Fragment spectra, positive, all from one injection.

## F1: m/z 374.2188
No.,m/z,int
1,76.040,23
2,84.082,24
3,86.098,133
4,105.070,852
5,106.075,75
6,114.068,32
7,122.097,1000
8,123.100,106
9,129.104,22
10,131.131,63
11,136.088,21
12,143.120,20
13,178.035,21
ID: Candidate ion formulas, none certain: C18H32NO7+ (score 0.10, explains 62%). Small ions: 122.097 C8H12N+, 105.070 C8H9+. Elutes at 0.7 min.

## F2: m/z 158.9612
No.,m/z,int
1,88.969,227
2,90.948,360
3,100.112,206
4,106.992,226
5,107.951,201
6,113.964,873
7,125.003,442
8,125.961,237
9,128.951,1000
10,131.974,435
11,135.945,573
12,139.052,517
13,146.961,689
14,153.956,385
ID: Likely inorganic or metal-containing ion. Elutes at 0.7 min.

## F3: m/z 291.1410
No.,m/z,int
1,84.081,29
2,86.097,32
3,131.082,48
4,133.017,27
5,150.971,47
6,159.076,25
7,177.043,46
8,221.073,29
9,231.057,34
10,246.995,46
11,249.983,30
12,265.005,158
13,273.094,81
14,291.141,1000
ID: Small ions: 159.076 C6H11N2O3+, 131.082 C5H11N2O2+, 86.097 C5H12N+, 84.081 C5H10N+. Often a marker: 86.097 (leucine or isoleucine immonium), 84.081 (lysine or pipecolate immonium); isomers are possible. Elutes at 0.8 min.

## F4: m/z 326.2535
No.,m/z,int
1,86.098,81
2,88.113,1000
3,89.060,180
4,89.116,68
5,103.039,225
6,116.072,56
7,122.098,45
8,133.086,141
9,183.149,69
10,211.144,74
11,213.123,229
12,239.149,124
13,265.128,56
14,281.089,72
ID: Small ions: 103.039 C4H7O3+, 89.060 C4H9O2+, 88.113 C5H14N+. Often a marker: 89.060 (polyethylene glycol unit); isomers are possible. Elutes at 0.8 min.

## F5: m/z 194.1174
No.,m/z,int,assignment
1,84.081,90,C5H10N+
2,86.097,116,C5H12N+
3,89.060,448,
4,95.061,65,
5,120.045,177,C7H6NO+ (C4H10O lost)
6,121.029,175,C7H5O2+ (C4H11N lost)
7,122.060,66,C7H8NO+ (C4H8O lost)
8,124.039,65,C6H6NO2+ (C5H10 lost)
9,133.086,121,
10,135.044,468,C8H7O2+ (C3H9N lost)
11,170.973,55,
12,172.953,84,
13,178.125,58,
14,194.117,1000,precursor
ID: Likely formula C11H15NO2 ([M+H]+, ion C11H16NO2+). Elutes at 0.8 min.

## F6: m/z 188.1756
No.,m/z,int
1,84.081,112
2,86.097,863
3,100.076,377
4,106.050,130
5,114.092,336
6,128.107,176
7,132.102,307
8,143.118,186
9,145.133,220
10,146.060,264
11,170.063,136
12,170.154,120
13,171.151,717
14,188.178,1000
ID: Mass differences fit C2H7N to 143.118. Small ions: 86.097 C5H12N+, 84.081 C5H10N+. Often a marker: 86.097 (leucine or isoleucine immonium); isomers are possible. Elutes at 0.8 min.

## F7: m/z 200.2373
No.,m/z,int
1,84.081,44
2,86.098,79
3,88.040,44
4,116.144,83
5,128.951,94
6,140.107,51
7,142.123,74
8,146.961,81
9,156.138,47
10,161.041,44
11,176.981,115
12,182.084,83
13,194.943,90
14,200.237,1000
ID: Likely inorganic or metal-containing ion. A better scan would help confirm this. Elutes at 0.8 min.

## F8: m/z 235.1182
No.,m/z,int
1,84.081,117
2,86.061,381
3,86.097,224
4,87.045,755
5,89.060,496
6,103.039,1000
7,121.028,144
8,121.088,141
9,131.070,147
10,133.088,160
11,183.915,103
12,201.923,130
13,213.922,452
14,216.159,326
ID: Mass differences fit C6H10O4 to 89.060. Small ions: 103.039 C4H7O3+, 89.060 C4H9O2+, 87.045 C4H7O2+, 86.097 C5H12N+, 86.061 C4H8NO+, 84.081 C5H10N+. Often a marker: 89.060 (polyethylene glycol unit), 86.097 (leucine or isoleucine immonium); isomers are possible. Elutes at 0.8 min.

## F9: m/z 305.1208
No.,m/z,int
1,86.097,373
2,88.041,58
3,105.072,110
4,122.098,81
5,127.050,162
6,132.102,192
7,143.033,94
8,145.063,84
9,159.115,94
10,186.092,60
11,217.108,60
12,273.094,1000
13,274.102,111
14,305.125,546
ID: Small ions: 127.050 C5H7N2O2+, 86.097 C5H12N+. Often a marker: 86.097 (leucine or isoleucine immonium); isomers are possible. Elutes at 0.8 min.

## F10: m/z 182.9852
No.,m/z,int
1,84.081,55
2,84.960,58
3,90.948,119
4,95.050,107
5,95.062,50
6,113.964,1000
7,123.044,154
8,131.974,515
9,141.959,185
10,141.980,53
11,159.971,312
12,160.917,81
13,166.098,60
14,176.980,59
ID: Likely inorganic or metal-containing ion. Elutes at 0.8 min.

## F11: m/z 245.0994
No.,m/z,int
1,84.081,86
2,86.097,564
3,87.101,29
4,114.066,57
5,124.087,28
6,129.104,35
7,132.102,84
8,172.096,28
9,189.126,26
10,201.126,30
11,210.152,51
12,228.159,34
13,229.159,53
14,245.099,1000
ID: Small ions: 86.097 C5H12N+. Often a marker: 86.097 (leucine or isoleucine immonium); isomers are possible. Elutes at 0.8 min.

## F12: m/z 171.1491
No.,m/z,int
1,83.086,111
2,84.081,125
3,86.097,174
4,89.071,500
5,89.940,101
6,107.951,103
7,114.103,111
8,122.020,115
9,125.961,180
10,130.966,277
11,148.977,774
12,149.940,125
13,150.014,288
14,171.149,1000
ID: Best ion formula, uncertain: C9H19N2O+. Elutes at 0.9 min.

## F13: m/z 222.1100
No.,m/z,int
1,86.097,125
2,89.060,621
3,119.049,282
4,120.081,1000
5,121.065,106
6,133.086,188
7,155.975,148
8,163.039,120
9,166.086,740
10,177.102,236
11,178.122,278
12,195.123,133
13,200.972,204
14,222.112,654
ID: Small ions: 89.060 C4H9O2+, 86.097 C5H12N+. Often a marker: 89.060 (polyethylene glycol unit); isomers are possible. Elutes at 0.9 min.

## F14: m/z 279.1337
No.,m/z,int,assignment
1,86.061,140,
2,116.071,502,C5H10NO2+
3,120.081,1000,C8H10N+
4,122.098,143,
5,132.066,924,C5H10NO3+
6,136.062,168,
7,136.076,439,C8H10NO+
8,149.023,422,C8H5O3+
9,158.060,307,C10H8NO+
10,175.086,167,C10H11N2O+
11,200.070,302,C12H10NO2+ (C2H9NO2 lost)
12,200.919,204,
13,246.076,163,
14,279.137,230,precursor
ID: Best ion formula, uncertain: C14H19N2O4+. Likely class: Carboxylic acids and derivatives. Elutes at 0.9 min.
Ranked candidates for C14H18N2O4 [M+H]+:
- NC(Cc1ccccc1)C(=O)N1CC(O)CC1C(=O)O (0.48)
- not listed (0.52)

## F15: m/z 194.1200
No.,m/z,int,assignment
1,84.081,65,C5H10N+
2,86.097,106,C5H12N+
3,87.045,64,C4H7O2+
4,89.060,442,
5,121.029,48,C7H5O2+ (C4H11N lost)
6,124.039,36,C6H6NO2+ (C5H10 lost)
7,129.102,44,
8,133.086,113,
9,135.044,460,C8H7O2+ (C3H9N lost)
10,136.047,47,
11,139.052,60,
12,170.973,45,
13,172.953,52,
14,194.117,1000,precursor
ID: Likely formula C11H15NO2 ([M+H]+, ion C11H16NO2+). Elutes at 0.9 min.

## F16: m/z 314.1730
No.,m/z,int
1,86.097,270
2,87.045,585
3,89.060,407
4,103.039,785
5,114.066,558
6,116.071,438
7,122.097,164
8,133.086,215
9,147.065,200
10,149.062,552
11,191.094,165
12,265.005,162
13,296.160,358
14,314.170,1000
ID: Small ions: 122.097 C8H12N+, 116.071 C5H10NO2+, 103.039 C4H7O3+, 89.060 C4H9O2+, 87.045 C4H7O2+, 86.097 C5H12N+. Often a marker: 89.060 (polyethylene glycol unit), 86.097 (leucine or isoleucine immonium); isomers are possible. Elutes at 0.9 min.

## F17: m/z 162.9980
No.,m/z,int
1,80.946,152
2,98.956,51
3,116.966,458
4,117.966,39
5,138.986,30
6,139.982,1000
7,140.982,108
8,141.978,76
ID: Likely inorganic or metal-containing ion. Elutes at 0.9 min.

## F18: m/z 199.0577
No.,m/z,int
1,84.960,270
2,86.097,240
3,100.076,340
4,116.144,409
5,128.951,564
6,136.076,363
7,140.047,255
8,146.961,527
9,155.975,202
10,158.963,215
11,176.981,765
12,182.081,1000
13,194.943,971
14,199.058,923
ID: Not annotated. Elutes at 0.9 min.

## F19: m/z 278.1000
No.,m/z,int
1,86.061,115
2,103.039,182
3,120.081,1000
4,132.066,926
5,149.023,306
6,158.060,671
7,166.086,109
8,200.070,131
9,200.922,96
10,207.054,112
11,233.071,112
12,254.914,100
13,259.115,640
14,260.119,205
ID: Small ions: 132.066 C5H10NO3+, 120.081 C8H10N+, 103.039 C4H7O3+, 86.061 C4H8NO+. Often a marker: 120.081 (phenylalanine immonium); isomers are possible. Elutes at 1.0 min.

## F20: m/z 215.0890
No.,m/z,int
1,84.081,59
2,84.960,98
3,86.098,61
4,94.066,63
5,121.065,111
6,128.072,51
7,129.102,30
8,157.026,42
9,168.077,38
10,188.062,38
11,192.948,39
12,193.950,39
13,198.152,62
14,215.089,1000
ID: Small ions: 94.066 C6H8N+, 84.081 C5H10N+. Often a marker: 84.081 (lysine or pipecolate immonium); isomers are possible. Elutes at 1.0 min.

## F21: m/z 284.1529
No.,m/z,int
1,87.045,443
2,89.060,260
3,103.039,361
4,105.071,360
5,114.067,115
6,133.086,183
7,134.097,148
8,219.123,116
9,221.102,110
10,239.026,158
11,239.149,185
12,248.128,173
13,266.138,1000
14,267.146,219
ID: Small ions: 134.097 C9H12N+, 89.060 C4H9O2+. Often a marker: 89.060 (polyethylene glycol unit); isomers are possible. Elutes at 1.0 min.

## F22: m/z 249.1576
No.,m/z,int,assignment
1,84.082,25,
2,86.097,34,
3,114.103,29,
4,118.086,315,C5H12NO2+
5,119.090,31,
6,121.029,36,
7,131.129,322,
8,132.133,33,
9,136.073,1000,C6H11NNaO+
10,137.077,88,
11,170.120,37,
12,232.100,23,
13,232.157,22,
14,245.040,20,
ID: Best ion formula, uncertain: C12H22N2NaO2+. Elutes at 1.0 min.

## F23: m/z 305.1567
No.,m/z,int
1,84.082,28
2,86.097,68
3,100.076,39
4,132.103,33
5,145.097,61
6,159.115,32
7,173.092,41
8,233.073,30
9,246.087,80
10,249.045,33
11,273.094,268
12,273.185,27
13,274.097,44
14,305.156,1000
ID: Small ions: 173.092 C7H13N2O3+, 145.097 C6H13N2O2+, 100.076 C5H10NO+, 86.097 C5H12N+. Often a marker: 86.097 (leucine or isoleucine immonium); isomers are possible. Elutes at 1.0 min.

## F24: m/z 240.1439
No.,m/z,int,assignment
1,84.081,71,
2,86.097,87,
3,89.060,1000,C4H9O2+
4,90.064,78,
5,105.034,233,C7H5O+
6,133.086,484,
7,177.113,73,C8H17O4+ (CH5NO2 lost)
8,194.943,194,
9,195.123,751,C8H19O5+ (CH3NO lost)
10,196.129,92,
11,205.108,62,C9H17O5+ (H2O + NH3 lost)
12,217.960,169,
13,222.113,115,
14,223.118,193,C9H19O6+ (NH3 lost)
ID: Likely formula C9H18O6 ([M+NH4]+, ion C9H22NO6+). Elutes at 1.1 min.
Ranked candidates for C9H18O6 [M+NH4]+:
- 2-[2-[2-(2-hydroxyethoxy)ethoxy]ethoxy]ethyl formate, O=COCCOCCOCCOCCO (0.51)
- not listed (0.49)

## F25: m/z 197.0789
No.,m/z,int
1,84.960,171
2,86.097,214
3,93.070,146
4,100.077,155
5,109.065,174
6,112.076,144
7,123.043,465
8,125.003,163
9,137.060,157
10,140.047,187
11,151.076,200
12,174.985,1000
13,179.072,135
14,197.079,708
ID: No annotation. Elutes at 1.1 min.

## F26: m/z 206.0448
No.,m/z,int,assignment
1,86.097,63,
2,87.045,37,
3,105.034,91,C7H5O+
4,132.045,42,C8H6NO+ (C2H2O3 lost)
5,146.060,142,
6,178.050,871,C9H8NO3+ (CO lost)
7,179.053,108,
8,179.070,49,
9,184.969,133,
10,187.123,130,
11,188.071,217,
12,189.075,58,
13,190.123,120,
14,206.045,1000,precursor
ID: [M+H]+ of C10H7NO4; best candidate, uncertain: xanthurenic acid, O=C(O)c1cc(O)c2cccc(O)c2n1. Likely class: Quinolines and derivatives. Elutes at 1.2 min.
Ranked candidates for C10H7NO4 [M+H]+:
- xanthurenic acid, O=C(O)c1cc(O)c2cccc(O)c2n1 (0.57)
- not listed (0.43)

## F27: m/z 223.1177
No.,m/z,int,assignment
1,76.040,340,
2,89.060,970,C4H9O2+
3,107.049,1000,C7H7O+
4,107.072,86,
5,114.066,139,
6,121.065,92,C8H9O+
7,133.086,422,
8,136.076,174,
9,155.974,91,
10,165.055,124,
11,182.080,80,
12,195.123,252,C8H19O5+ (CO lost)
13,200.972,116,
14,223.120,80,precursor
ID: Likely formula C9H18O6 ([M+H]+, ion C9H19O6+). A better scan would help confirm this. Elutes at 1.2 min.
Ranked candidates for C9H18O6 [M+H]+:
- 2-[2-[2-(2-hydroxyethoxy)ethoxy]ethoxy]ethyl formate, O=COCCOCCOCCOCCO (0.32)
- not listed (0.68)

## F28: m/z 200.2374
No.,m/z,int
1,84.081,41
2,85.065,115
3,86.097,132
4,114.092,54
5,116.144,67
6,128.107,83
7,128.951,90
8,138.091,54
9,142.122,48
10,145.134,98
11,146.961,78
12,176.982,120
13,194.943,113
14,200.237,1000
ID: Likely inorganic or metal-containing ion. A better scan would help confirm this. Elutes at 1.3 min.

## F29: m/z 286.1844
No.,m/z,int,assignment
1,84.081,56,
2,86.097,181,
3,87.045,1000,C4H7O2+
4,88.048,55,
5,89.060,129,C4H9O2+
6,90.064,46,
7,100.076,60,
8,116.071,126,
9,131.070,176,C6H11O3+
10,133.086,45,
11,171.149,81,
12,173.092,91,
13,219.122,241,C10H19O5+ (CH9NO2 lost)
14,237.133,83,C10H21O6+ (CH7NO lost)
ID: Likely formula C11H24O7 ([M+NH4]+, ion C11H28NO7+). Elutes at 1.3 min.
Ranked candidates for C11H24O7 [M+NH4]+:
- COC(O)COCCOCCOCCOCCO (0.11)
- not listed (0.89)

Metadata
Organism or sample type: Homo sapiens
Acquired on: Q Exactive
Preparation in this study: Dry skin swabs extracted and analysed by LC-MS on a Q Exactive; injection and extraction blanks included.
Material: skin swab, left hip (dry swab)
Clinical group: post rupture
Time: 12 days since placement
Dataset: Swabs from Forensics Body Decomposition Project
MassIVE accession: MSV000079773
